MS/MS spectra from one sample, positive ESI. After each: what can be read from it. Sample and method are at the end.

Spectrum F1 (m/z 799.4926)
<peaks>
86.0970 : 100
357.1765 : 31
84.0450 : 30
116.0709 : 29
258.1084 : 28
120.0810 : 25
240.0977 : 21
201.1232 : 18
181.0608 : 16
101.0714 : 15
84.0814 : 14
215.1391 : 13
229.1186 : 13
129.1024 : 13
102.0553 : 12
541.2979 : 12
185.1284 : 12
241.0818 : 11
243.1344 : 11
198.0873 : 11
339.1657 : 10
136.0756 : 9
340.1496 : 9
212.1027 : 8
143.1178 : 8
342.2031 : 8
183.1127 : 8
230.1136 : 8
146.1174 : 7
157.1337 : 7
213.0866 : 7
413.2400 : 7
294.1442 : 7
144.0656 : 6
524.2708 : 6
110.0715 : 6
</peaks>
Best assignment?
Fragments with one fitting formula: 157.1337 C8H17N2O+, 146.1174 C7H16NO2+, 144.0656 C6H10NO3+, 143.1178 C7H15N2O+, 136.0756 C8H10NO+, 116.0709 C5H10NO2+, 110.0715 C5H8N3+, 102.0553 C4H8NO2+, 101.0714 C4H9N2O+, 86.0970 C5H12N+, 84.0450 C4H6NO+. Often a marker: 86.0970 (leucine or isoleucine immonium), 84.0450 (glutamate or glutamine fragment); isomers are possible. Formula: undetermined. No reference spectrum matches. Retention time: 6.8 min.

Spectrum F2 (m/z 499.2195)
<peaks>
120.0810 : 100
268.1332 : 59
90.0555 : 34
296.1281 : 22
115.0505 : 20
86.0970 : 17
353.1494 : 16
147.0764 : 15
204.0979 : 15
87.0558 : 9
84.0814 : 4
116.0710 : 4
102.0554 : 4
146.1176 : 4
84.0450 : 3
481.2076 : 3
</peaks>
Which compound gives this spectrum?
Fragments with one fitting formula: 147.0764 C5H11N2O3+, 115.0505 C4H7N2O2+, 90.0555 C3H8NO2+, 87.0558 C3H7N2O+, 86.0970 C5H12N+. Often a marker: 86.0970 (leucine or isoleucine immonium); isomers are possible. Formula: undetermined. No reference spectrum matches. Retention time: 6.8 min.

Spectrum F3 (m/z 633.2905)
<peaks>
633.2918 : 100 (precursor)
450.2387 : 74 (C26H32N3O4+)
86.0970 : 42 (C5H12N+)
494.2285 : 33 (C27H32N3O6+)
120.0810 : 33
615.2817 : 17 (C34H39N4O7+ (loss of H2O))
233.1649 : 12 (C14H21N2O+)
116.0709 : 11 (C5H10NO2+)
375.2039 : 10 (C19H27N4O4+)
84.0450 : 9 (C4H6NO+)
200.1392 : 8 (C9H18N3O2+)
420.1915 : 8 (C24H26N3O4+)
228.1343 : 6 (C10H18N3O3+)
348.1712 : 6 (C21H22N3O2+)
261.1598 : 6 (C15H21N2O2+)
84.0814 : 6 (C5H10N+)
146.1176 : 6 (C7H16NO2+)
129.1025 : 5
180.1017 : 5 (C10H14NO2+)
242.1498 : 5 (C11H20N3O3+)
432.2292 : 5 (C26H30N3O3+)
87.0559 : 5 (C3H7N2O+)
136.0758 : 5 (C8H10NO+)
102.0553 : 5 (C4H8NO2+)
421.1994 : 4
571.2902 : 4 (C33H39N4O5+ (loss of CH2O3))
331.1644 : 4
448.2229 : 4 (C26H30N3O4+)
183.1132 : 4 (C9H15N2O2+)
215.1389 : 4 (C10H19N2O3+)
104.0710 : 4 (C4H10NO2+)
143.1180 : 4 (C7H15N2O+)
197.1285 : 3 (C10H17N2O2+)
185.1650 : 3 (C10H21N2O+)
171.1124 : 3 (C8H15N2O2+)
243.1330 : 3
</peaks>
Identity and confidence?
Likely formula C34H40N4O8 ([M+H]+, ion C34H41N4O8+). Confidence 0.89. Retention time: 6.9 min.

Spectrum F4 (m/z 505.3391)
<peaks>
86.0970 : 100 (C5H12N+)
120.0810 : 51
180.1019 : 46 (C10H14NO2+)
213.1597 : 40 (C11H21N2O2+)
185.1649 : 39 (C10H21N2O+)
293.1858 : 29 (C16H25N2O3+)
146.1176 : 19 (C7H16NO2+)
227.1753 : 17 (C12H23N2O2+)
233.1650 : 15 (C14H21N2O+)
199.1805 : 15 (C11H23N2O+)
261.1599 : 12 (C15H21N2O2+)
219.1499 : 10 (C13H19N2O+)
247.1453 : 7
279.1703 : 7 (C15H23N2O3+)
245.1859 : 7 (C12H25N2O3+)
259.2011 : 6 (C13H27N2O3+)
326.2442 : 6 (C17H32N3O3+)
84.0813 : 5 (C5H10N+)
84.0450 : 5 (C4H6NO+)
116.0710 : 4 (C5H10NO2+)
129.1022 : 4
93.0703 : 4
505.3325 : 3
360.2271 : 3
</peaks>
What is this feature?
Likely formula C27H44N4O5 ([M+H]+, ion C27H45N4O5+). Class: Polypeptides. Confidence 0.99. Retention time: 6.9 min.
Ranked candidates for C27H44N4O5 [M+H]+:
- COC(=O)C(Cc1ccccc1)NC(=O)C(CC(C)C)NC(=O)C(CC(C)C)NC(=O)C(N)C(C)C (in silico) (0.06)
- COC(=O)C(Cc1ccccc1)NC(=O)C(CC(C)C)NC(=O)C(NC(=O)C(N)CC(C)C)C(C)C (in silico) (0.04)
- something else (0.90)

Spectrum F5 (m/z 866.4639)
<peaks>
183.1492 : 100 (C10H19N2O+)
211.1441 : 72 (C11H19N2O2+)
86.0970 : 56 (C5H12N+)
354.2023 : 38 (C17H28N3O5+)
116.0709 : 37 (C5H10NO2+)
120.0810 : 36
229.1546 : 26 (C11H21N2O3+)
84.0450 : 21 (C4H6NO+)
302.1497 : 18 (C16H20N3O3+)
136.0758 : 14 (C8H10NO+)
84.0813 : 14 (C5H10N+)
177.1024 : 11 (C10H13N2O+)
129.1025 : 11
558.2929 : 11
671.3766 : 11 (C34H51N6O8+)
196.0968 : 11 (C10H14NO3+)
257.1492 : 10 (C12H21N2O4+)
530.2986 : 10 (C27H40N5O6+)
662.3768 : 9 (C33H52N5O9+)
215.1388 : 8 (C10H19N2O3+)
102.0553 : 8 (C4H8NO2+)
239.1393 : 8 (C12H19N2O3+)
467.2866 : 8
197.1289 : 8 (C10H17N2O2+)
110.0715 : 7 (C5H8N3+)
155.0811 : 6 (C7H11N2O2+)
179.0701 : 6 (C10H11O3+)
169.0974 : 6 (C8H13N2O2+)
205.0978 : 6 (C11H13N2O2+)
243.1331 : 6
643.3845 : 5
314.1714 : 5 (C14H24N3O5+)
201.0865 : 5 (C8H13N2O4+)
217.1349 : 5
176.0923 : 5
411.2249 : 5 (C19H31N4O6+)
</peaks>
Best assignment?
Best ion formula, uncertain: C44H64N7O11+. Confidence 0.56. Retention time: 7.0 min.

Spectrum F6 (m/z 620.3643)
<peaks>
86.0970 : 100 (C5H12N+)
116.0709 : 76 (C5H10NO2+)
120.0810 : 50
328.1872 : 35 (C15H26N3O5+)
84.0450 : 25 (C4H6NO+)
146.1176 : 21 (C7H16NO2+)
215.1027 : 19 (C9H15N2O4+)
180.1019 : 19 (C10H14NO2+)
362.1713 : 18 (C18H24N3O5+)
229.1544 : 16 (C11H21N2O3+)
157.1336 : 16 (C8H17N2O+)
263.1390 : 15 (C14H19N2O3+)
293.1860 : 14 (C16H25N2O3+)
245.1297 : 14
187.1078 : 13 (C8H15N2O3+)
84.0814 : 13 (C5H10N+)
199.1805 : 12 (C11H23N2O+)
129.1025 : 12
211.1442 : 11 (C11H19N2O2+)
344.1606 : 10 (C18H22N3O4+)
201.1233 : 10 (C9H17N2O3+)
221.1290 : 9 (C12H17N2O2+)
273.1236 : 9 (C15H17N2O3+)
185.1288 : 9 (C9H17N2O2+)
291.1333 : 9 (C15H19N2O4+)
102.0554 : 8 (C4H8NO2+)
197.1288 : 8 (C10H17N2O2+)
257.1498 : 8 (C12H21N2O4+)
104.1074 : 8 (C5H14NO+)
227.1754 : 7 (C12H23N2O2+)
239.1388 : 7 (C12H19N2O3+)
229.1193 : 7 (C10H17N2O4+)
249.1236 : 7 (C13H17N2O3+)
231.1146 : 6
155.0816 : 6 (C7H11N2O2+)
215.1378 : 6
</peaks>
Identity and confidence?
Likely formula C31H49N5O8 ([M+H]+, ion C31H50N5O8+). Confidence 0.82. Retention time: 7.0 min.

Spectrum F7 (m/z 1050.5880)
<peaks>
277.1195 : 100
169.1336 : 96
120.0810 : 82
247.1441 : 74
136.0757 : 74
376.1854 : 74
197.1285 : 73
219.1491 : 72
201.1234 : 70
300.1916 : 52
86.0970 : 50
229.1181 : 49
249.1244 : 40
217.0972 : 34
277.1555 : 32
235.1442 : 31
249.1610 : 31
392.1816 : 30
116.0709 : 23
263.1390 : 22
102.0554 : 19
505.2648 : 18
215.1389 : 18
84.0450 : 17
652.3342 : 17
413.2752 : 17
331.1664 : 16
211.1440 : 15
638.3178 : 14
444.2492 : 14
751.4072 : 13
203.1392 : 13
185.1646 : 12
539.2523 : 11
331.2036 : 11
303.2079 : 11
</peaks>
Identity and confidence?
Fragments with one fitting formula: 169.1336 C9H17N2O+, 136.0757 C8H10NO+, 116.0709 C5H10NO2+, 102.0554 C4H8NO2+, 86.0970 C5H12N+. Often a marker: 136.0757 (tyrosine immonium), 86.0970 (leucine or isoleucine immonium); isomers are possible. Formula: undetermined. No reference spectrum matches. Retention time: 7.0 min.

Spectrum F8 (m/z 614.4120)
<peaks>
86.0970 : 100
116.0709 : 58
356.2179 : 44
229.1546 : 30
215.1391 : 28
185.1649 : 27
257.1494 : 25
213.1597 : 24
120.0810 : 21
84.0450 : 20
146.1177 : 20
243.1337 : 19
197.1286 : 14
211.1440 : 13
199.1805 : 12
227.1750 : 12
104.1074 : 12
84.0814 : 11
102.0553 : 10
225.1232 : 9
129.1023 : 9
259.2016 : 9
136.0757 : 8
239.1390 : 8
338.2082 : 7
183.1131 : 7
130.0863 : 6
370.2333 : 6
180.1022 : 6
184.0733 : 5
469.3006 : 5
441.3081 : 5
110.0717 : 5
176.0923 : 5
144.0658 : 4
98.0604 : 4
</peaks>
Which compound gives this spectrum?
Fragments with one fitting formula: 146.1177 C7H16NO2+, 136.0757 C8H10NO+, 130.0863 C6H12NO2+, 116.0709 C5H10NO2+, 110.0717 C5H8N3+, 104.1074 C5H14NO+, 102.0553 C4H8NO2+, 86.0970 C5H12N+. Candidate ion formulas, none certain: C30H56N5O8+, score 0.19. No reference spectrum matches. Retention time: 7.1 min.

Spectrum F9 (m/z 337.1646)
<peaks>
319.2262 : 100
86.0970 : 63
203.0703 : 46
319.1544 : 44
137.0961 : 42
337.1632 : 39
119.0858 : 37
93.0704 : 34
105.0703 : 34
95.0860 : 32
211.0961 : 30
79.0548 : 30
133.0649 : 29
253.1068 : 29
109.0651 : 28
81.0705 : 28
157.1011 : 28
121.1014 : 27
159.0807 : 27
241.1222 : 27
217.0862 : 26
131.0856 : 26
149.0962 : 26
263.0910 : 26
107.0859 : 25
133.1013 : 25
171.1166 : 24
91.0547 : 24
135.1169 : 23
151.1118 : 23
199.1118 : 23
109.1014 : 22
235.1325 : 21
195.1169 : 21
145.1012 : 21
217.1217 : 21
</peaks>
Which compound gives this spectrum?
Neutral losses: H2O to 319.1544, C6H12O6 to 157.1011. Fragments with one fitting formula: 171.1166 C13H15+, 157.1011 C12H13+, 151.1118 C10H15O+, 149.0962 C10H13O+, 145.1012 C11H13+, 137.0961 C9H13O+, 135.1169 C10H15+, 133.1013 C10H13+, 131.0856 C10H11+, 121.1014 C9H13+, 119.0858 C9H11+, 109.1014 C8H13+, 109.0651 C7H9O+, 107.0859 C8H11+, 105.0703 C8H9+, 95.0860 C7H11+, 93.0704 C7H9+, 91.0547 C7H7+, 86.0970 C5H12N+, 79.0548 C6H7+. Often a marker: 91.0547 (benzyl or tropylium), 86.0970 (leucine or isoleucine immonium); isomers are possible. Formula: undetermined. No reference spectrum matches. Retention time: 7.1 min.

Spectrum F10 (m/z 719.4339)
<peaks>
86.0970 : 100 (C5H12N+)
243.1339 : 82 (C11H19N2O4+)
120.0810 : 61
215.1391 : 59 (C10H19N2O3+)
233.1649 : 45 (C14H21N2O+)
261.1598 : 38 (C15H21N2O2+)
390.2024 : 37 (C20H28N3O5+)
116.0709 : 30 (C5H10NO2+)
356.2180 : 25 (C17H30N3O5+)
183.1131 : 21 (C9H15N2O2+)
185.1286 : 21 (C9H17N2O2+)
503.2862 : 19 (C26H39N4O6+)
84.0450 : 17 (C4H6NO+)
84.0814 : 13 (C5H10N+)
284.1967 : 12 (C14H26N3O3+)
102.0554 : 12 (C4H8NO2+)
180.1018 : 12 (C10H14NO2+)
129.1024 : 10
475.2931 : 10
427.2547 : 10 (C20H35N4O6+)
211.1440 : 10 (C11H19N2O2+)
199.1805 : 10 (C11H23N2O+)
229.1549 : 9 (C11H21N2O3+)
227.1752 : 9 (C12H23N2O2+)
157.1332 : 9 (C8H17N2O+)
314.1711 : 8 (C14H24N3O5+)
257.1495 : 7 (C12H21N2O4+)
110.0717 : 7 (C5H8N3+)
136.0757 : 7 (C8H10NO+)
217.1544 : 6 (C10H21N2O3+)
311.1978 : 5
239.1756 : 5 (C13H23N2O2+)
345.1815 : 5
239.1396 : 5 (C12H19N2O3+)
176.0922 : 5
197.1289 : 5 (C10H17N2O2+)
</peaks>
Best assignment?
Likely formula C36H58N6O9 ([M+H]+, ion C36H59N6O9+). Confidence 0.74. Retention time: 7.1 min.

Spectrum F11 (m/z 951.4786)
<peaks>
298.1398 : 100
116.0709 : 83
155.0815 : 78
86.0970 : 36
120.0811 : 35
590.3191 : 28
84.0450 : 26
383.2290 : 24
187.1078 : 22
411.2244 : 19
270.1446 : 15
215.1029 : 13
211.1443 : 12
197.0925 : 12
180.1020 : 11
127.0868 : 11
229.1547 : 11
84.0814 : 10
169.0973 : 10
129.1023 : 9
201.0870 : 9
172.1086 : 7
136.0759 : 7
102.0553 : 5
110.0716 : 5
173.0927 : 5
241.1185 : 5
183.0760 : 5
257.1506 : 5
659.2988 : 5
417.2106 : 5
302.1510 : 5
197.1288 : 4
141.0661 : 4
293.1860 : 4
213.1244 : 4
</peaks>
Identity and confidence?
Fragments with one fitting formula: 173.0927 C7H13N2O3+, 172.1086 C7H14N3O2+, 169.0973 C8H13N2O2+, 155.0815 C7H11N2O2+, 136.0759 C8H10NO+, 127.0868 C6H11N2O+, 116.0709 C5H10NO2+, 110.0716 C5H8N3+, 102.0553 C4H8NO2+. Formula: undetermined. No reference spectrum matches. Retention time: 7.2 min.

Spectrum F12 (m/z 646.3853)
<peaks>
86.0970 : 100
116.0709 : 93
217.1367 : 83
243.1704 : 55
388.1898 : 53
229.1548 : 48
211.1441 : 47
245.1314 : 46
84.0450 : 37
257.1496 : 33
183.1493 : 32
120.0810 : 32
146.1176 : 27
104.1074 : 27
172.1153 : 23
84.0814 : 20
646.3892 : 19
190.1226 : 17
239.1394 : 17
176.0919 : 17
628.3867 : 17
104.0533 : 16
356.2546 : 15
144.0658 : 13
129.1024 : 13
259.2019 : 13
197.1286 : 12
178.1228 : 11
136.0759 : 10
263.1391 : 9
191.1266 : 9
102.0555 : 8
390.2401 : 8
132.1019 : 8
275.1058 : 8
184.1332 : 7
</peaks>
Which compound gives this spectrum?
Fragments with one fitting formula: 146.1176 C7H16NO2+, 144.0658 C6H10NO3+, 136.0759 C8H10NO+, 132.1019 C6H14NO2+, 116.0709 C5H10NO2+, 104.1074 C5H14NO+, 102.0555 C4H8NO2+. Often a marker: 104.1074 (choline); isomers are possible. Formula: undetermined. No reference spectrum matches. Retention time: 7.2 min.

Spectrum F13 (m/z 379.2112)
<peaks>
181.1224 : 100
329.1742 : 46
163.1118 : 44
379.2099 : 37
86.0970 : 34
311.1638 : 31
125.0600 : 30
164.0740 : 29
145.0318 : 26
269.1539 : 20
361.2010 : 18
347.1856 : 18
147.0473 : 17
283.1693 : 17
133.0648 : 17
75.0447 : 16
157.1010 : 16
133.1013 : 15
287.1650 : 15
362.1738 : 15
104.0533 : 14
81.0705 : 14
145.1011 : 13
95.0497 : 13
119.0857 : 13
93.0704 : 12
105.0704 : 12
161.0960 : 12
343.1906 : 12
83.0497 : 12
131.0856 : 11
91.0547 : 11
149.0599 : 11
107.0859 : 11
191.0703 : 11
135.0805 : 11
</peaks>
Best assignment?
Neutral losses: H2O to 361.2010, CH4O to 347.1856, 2 H2O to 343.1906. Fragments with one fitting formula: 163.1118 C11H15O+, 157.1010 C12H13+, 145.1011 C11H13+, 135.0805 C9H11O+, 133.1013 C10H13+, 131.0856 C10H11+, 125.0600 C7H9O2+, 119.0857 C9H11+, 107.0859 C8H11+, 105.0704 C8H9+, 95.0497 C6H7O+, 93.0704 C7H9+, 91.0547 C7H7+, 86.0970 C5H12N+. Often a marker: 86.0970 (leucine or isoleucine immonium); isomers are possible. Formula: undetermined. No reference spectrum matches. Retention time: 7.2 min.

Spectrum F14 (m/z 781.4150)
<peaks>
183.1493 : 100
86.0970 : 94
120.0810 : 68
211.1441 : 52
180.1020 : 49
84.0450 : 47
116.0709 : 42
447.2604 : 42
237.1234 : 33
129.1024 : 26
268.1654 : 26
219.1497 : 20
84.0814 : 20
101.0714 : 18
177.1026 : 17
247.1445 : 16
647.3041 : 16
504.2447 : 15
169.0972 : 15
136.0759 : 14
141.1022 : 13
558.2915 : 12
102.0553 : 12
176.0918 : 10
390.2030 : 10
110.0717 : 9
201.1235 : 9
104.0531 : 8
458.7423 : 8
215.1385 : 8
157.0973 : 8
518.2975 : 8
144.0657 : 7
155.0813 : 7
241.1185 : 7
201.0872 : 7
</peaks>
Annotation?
Fragments with one fitting formula: 169.0972 C8H13N2O2+, 157.0973 C7H13N2O2+, 155.0813 C7H11N2O2+, 144.0657 C6H10NO3+, 141.1022 C7H13N2O+, 136.0759 C8H10NO+, 116.0709 C5H10NO2+, 110.0717 C5H8N3+, 102.0553 C4H8NO2+, 101.0714 C4H9N2O+, 86.0970 C5H12N+, 84.0814 C5H10N+. Often a marker: 86.0970 (leucine or isoleucine immonium), 84.0814 (lysine or pipecolate immonium); isomers are possible. Formula: undetermined. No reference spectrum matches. Retention time: 7.2 min.

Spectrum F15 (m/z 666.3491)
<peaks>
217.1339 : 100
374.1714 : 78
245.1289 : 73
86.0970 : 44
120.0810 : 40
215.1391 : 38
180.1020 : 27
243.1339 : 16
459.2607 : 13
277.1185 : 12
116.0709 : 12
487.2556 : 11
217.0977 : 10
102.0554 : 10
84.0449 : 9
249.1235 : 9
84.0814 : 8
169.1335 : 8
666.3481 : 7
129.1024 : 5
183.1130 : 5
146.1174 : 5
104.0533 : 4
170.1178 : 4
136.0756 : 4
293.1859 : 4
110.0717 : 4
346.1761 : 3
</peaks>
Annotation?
Fragments with one fitting formula: 169.1335 C9H17N2O+, 116.0709 C5H10NO2+, 102.0554 C4H8NO2+, 86.0970 C5H12N+, 84.0449 C4H6NO+. Often a marker: 86.0970 (leucine or isoleucine immonium); isomers are possible. Formula: undetermined. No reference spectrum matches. Retention time: 7.3 min.

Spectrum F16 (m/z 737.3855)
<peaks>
120.0810 : 100
86.0970 : 99 (C5H12N+)
141.1023 : 68 (C7H13N2O+)
116.0709 : 68 (C5H10NO2+)
217.1337 : 64 (C13H17N2O+)
169.0972 : 56 (C8H13N2O2+)
245.1292 : 48 (C14H17N2O2+)
374.1712 : 45 (C19H24N3O5+)
84.0450 : 38 (C4H6NO+)
215.1391 : 34 (C10H19N2O3+)
445.2084 : 33 (C22H29N4O6+)
180.1019 : 31 (C10H14NO2+)
530.2983 : 24 (C27H40N5O6+)
102.0554 : 22 (C4H8NO2+)
84.0813 : 22 (C5H10N+)
129.1024 : 21
298.1564 : 20 (C19H22O3+•)
217.0995 : 19
277.1182 : 19 (C14H17N2O4+)
737.3898 : 18 (precursor)
558.2917 : 17 (C28H40N5O7+)
243.1334 : 17 (C11H19N2O4+)
314.1717 : 16 (C14H24N3O5+)
136.0757 : 16 (C8H10NO+)
249.1236 : 14 (C13H17N2O3+)
209.1647 : 14 (C12H21N2O+)
316.1657 : 13 (C17H22N3O3+)
110.0717 : 12 (C5H8N3+)
143.1179 : 11 (C7H15N2O+)
147.0763 : 9 (C5H11N2O3+)
487.2555 : 9 (C25H35N4O6+)
176.0924 : 9
417.2127 : 8
459.2625 : 8
146.1175 : 8 (C7H16NO2+)
91.0548 : 8 (C7H7+)
</peaks>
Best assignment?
Likely formula C38H52N6O9 ([M+H]+, ion C38H53N6O9+). Confidence 0.84. Retention time: 7.3 min.

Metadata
Species named by the depositors: Lingulodinium
Acquired on: Q Exactive
Run details: material: seawater dissolved organic matter (PPL extracted); setting: coastal pier, red tide bloom; method: positive mode
Study: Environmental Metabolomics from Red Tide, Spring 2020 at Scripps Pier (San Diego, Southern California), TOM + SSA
